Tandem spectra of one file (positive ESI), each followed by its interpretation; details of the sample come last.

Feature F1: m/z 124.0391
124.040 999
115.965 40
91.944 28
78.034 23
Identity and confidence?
C6H6NO2+; most likely C6H5NO2 as [M+H]+. No structure assigned. Retention 9.8 min.

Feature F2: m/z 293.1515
143.046 999 C8H8NaO+
263.108 555
144.049 137
264.112 88
246.074 76
161.053 73
264.090 73
271.066 68
131.001 64
291.241 61
293.150 56 precursor
161.025 39
Best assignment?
Best ion formula, uncertain: C18H22NaO2+. Another ion of the same compound would help confirm this. Estimated probability 0.88. Retention 8.8 min.

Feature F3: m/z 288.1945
119.085 999 C9H11+
135.079 246 C9H11O+
107.051 124
91.054 96 C7H7+
237.017 75
167.030 61
244.955 61
77.039 59 C6H5+
95.044 59
166.987 59
244.001 59
286.312 59
136.080 57
185.989 55
252.132 55
83.085 51 C6H11+
108.047 51
161.017 49
268.260 49
194.904 47
204.887 47
120.091 45
What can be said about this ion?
Best ion formula, uncertain: C18H26NO2+. A better scan would help confirm this. Estimated probability 0.88. Retention 8.8 min.

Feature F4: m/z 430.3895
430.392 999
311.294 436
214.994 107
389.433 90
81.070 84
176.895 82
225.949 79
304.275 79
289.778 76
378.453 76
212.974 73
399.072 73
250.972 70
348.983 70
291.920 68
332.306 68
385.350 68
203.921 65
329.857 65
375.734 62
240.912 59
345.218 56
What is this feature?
Best ion formula, uncertain: C25H52NO4+. Retention 8.6 min.

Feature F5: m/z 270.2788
228.231 999 C14H30NO+
229.234 303
270.281 273 precursor
186.953 114
266.980 108
85.101 84 C6H13+
195.021 78
245.929 72
105.033 57
147.114 57
210.039 54
151.150 45
210.196 36
Which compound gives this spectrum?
C17H36NO+; most likely C17H35NO as [M+H]+. No structure assigned. A better scan would help confirm this. Estimated probability 0.79. Retention 9.5 min.

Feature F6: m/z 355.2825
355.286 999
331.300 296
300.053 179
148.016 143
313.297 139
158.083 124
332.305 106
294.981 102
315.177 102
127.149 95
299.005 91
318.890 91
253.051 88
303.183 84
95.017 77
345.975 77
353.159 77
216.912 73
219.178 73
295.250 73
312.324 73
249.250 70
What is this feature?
Ion formula C21H39O4+; adduct and structure open. A better scan would help confirm this. Retention 8.6 min.

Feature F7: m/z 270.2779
228.230 999 C14H30NO+
270.278 571 precursor
85.101 170 C6H13+
119.054 114
229.235 108
253.150 90
222.926 78
228.171 75
231.999 72
248.880 72
97.103 66
230.966 60
102.088 57
135.001 57
213.904 48
129.981 42
Annotation?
C17H36NO+; most likely C17H35NO as [M+H]+. No structure assigned. A better scan would help confirm this. Estimated probability 0.79. Retention 9.4 min.

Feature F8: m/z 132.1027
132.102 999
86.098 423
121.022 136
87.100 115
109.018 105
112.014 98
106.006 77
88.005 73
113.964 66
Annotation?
Best ion formula, uncertain: C6H14NO2+. A better scan would help confirm this. Retention 9.8 min.

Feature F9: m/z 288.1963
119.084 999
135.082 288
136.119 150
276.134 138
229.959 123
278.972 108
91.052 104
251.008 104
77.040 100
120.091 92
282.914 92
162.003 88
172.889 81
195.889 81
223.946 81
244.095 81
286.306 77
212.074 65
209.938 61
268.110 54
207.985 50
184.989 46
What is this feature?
Best ion formula, uncertain: C18H26NO2+. Retention 8.8 min.

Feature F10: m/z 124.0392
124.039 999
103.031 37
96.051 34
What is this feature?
Best ion formula, uncertain: C6H6NO2+. A better scan would help confirm this. Retention 8.7 min.

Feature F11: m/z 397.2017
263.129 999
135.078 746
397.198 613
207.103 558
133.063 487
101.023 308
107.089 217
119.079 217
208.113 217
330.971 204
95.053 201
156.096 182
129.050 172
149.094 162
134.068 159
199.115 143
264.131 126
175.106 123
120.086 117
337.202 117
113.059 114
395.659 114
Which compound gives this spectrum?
Best ion formula, uncertain: C24H29O5+. A better scan would help confirm this. Much of the strong signal is not assigned to this ion. Retention 7.9 min.

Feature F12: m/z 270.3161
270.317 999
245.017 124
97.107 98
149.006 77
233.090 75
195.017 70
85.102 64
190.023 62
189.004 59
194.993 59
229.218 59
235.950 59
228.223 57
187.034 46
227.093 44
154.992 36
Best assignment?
Ion formula C18H40N+; adduct and structure open. A better scan would help confirm this. Retention 8.3 min.

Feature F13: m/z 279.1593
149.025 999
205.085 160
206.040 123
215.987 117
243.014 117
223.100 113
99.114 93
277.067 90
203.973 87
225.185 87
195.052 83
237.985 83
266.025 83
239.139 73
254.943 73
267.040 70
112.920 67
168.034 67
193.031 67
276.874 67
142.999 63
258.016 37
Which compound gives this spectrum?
Ion formula C16H23O4+; adduct and structure open. Retention 7.8 min.

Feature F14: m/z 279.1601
149.022 999 C8H5O3+
228.943 109
230.886 109
257.134 99
209.049 93
230.993 89
120.948 86
191.141 86 C13H19O+
228.981 86
238.985 86
97.102 83 C7H13+
82.945 80
109.054 80
234.123 77
150.026 64
257.011 64
247.976 61
205.090 54
131.006 45
234.001 35
What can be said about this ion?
C16H23O4+; most likely C16H22O4 as [M+H]+. No structure assigned. Class: Benzene and substituted derivatives. Estimated probability 0.85. Retention 7.7 min.
Chance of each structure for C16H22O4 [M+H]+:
- Dibutyl phthalate, CCCCOC(=O)c1ccccc1C(=O)OCCCC: 0.20
- Butyl isobutyl phthalate, CCCCOC(=O)c1ccccc1C(=O)OCC(C)C: 0.06
- none of these: 0.74

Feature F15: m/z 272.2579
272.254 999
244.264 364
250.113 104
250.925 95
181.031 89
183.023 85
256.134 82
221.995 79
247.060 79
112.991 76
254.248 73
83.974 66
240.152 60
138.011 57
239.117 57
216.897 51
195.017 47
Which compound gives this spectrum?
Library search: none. Tentative formulas, best first: C16H34NO2+ (24% of fragment height). Neutral losses: H2O to 254.248, CO to 244.264. Retention 7.7 min.

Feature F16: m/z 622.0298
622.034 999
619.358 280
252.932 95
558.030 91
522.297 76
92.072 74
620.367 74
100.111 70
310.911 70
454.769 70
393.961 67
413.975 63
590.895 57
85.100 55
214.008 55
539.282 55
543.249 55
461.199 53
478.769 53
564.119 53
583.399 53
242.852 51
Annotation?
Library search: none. Formula: undetermined. Retention 9.7 min.

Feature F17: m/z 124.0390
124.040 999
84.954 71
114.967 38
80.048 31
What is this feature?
Best ion formula, uncertain: C6H6NO2+. A better scan would help confirm this. Retention 8.1 min.

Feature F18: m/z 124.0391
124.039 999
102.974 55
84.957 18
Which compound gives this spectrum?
Ion formula C6H6NO2+; adduct and structure open. A better scan would help confirm this. Retention 9.8 min.

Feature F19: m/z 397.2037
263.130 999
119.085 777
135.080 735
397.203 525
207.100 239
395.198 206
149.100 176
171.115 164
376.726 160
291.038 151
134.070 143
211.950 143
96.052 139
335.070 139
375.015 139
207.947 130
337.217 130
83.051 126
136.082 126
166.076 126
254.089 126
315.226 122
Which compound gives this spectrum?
Best ion formula, uncertain: C24H29O5+. A better scan would help confirm this. Retention 8.0 min.

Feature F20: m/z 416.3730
129.090 999 C7H13O2+
416.373 879 precursor
337.226 99
163.008 82
213.082 77
388.883 77
312.788 75
333.219 70
333.099 67
355.836 67
186.084 65
242.189 62
322.994 62
345.954 62
384.047 62
130.096 60
352.973 60
397.172 60
130.998 57
359.920 57
241.937 55
243.140 55
Best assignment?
Best ion formula, uncertain: C24H50NO4+. Estimated probability 0.66. Retention 8.3 min.
Chance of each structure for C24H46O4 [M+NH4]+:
- Dilauroyl peroxide, CCCCCCCCCCCC(=O)OOC(=O)CCCCCCCCCCC: 0.10
- none of these: 0.90

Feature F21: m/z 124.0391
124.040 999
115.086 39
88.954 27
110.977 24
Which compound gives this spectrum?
Best ion formula, uncertain: C6H6NO2+. Retention 8.2 min.

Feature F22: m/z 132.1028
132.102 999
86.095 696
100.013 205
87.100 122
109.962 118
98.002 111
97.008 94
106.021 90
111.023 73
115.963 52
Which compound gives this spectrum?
Best ion formula, uncertain: C6H14NO2+. A better scan would help confirm this. Retention 9.7 min.

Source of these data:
Instrument: maXis
Study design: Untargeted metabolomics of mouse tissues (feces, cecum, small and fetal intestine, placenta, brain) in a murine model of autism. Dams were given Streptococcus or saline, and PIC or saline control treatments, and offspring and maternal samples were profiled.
This injection: run type: blank
Study: CalTech murine model autism study
Tags: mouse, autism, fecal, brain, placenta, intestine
